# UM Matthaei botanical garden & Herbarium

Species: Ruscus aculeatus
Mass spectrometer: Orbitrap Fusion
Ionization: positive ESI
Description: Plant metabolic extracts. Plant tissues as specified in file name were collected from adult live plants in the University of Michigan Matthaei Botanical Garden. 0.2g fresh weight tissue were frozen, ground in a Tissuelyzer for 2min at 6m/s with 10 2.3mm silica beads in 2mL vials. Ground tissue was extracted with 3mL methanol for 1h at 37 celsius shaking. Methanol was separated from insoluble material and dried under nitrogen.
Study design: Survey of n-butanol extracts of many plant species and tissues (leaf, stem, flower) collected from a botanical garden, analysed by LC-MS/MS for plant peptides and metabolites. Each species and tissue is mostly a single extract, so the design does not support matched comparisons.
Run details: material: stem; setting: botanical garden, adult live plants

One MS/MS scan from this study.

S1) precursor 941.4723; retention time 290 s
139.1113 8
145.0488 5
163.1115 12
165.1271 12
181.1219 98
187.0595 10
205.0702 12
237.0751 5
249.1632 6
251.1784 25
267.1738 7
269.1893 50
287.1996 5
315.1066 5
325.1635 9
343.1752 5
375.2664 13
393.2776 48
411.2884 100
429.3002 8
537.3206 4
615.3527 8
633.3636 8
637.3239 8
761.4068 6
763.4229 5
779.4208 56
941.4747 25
Composition C47H73O19+; not identified further. Confidence 0.97.
Possible structures for C47H74O20 [M+H-H2O]+ (probability): 30% C=C(CCC1(O)OC2CC3C4CC=C5CC(O)CC(OC6OC(COC(C)=O)C(O)C(O)C6OC6OC(C)C(O)C(O)C6O)C5(C)C4CCC3(C)C2C1C)COC1OC(CO)C(O)C(O)C1O; 70% other
Peaks: 941.4747 = C47H73O19+ precursor; 779.4208 = C41H63O14+ loss of C6H10O5; 763.4229 = C41H63O13+ loss of C6H10O6; 637.3239 = C33H49O12+; 633.3636 = C35H53O10+; 615.3527 = C35H51O9+; 537.3206 = C33H45O6+; 429.3002 = C27H41O4+; 411.2884 = C27H39O3+; 393.2776 = C27H37O2+; 375.2664 = C27H35O+; 343.1752 = C17H27O7+; 325.1635 = C17H25O6+; 315.1066 = C14H19O8+; 287.1996 = C19H27O2+; 269.1893 = C19H25O+; 267.1738 = C19H23O+; 251.1784 = C19H23+; 249.1632 = C19H21+; 237.0751 = C12H13O5+; 205.0702 = C8H13O6+; 187.0595 = C8H11O5+; 181.1219 = C11H17O2+; 165.1271 = C11H17O+; 163.1115 = C11H15O+; 145.0488 = C6H9O4+; 139.1113 = C9H15O+
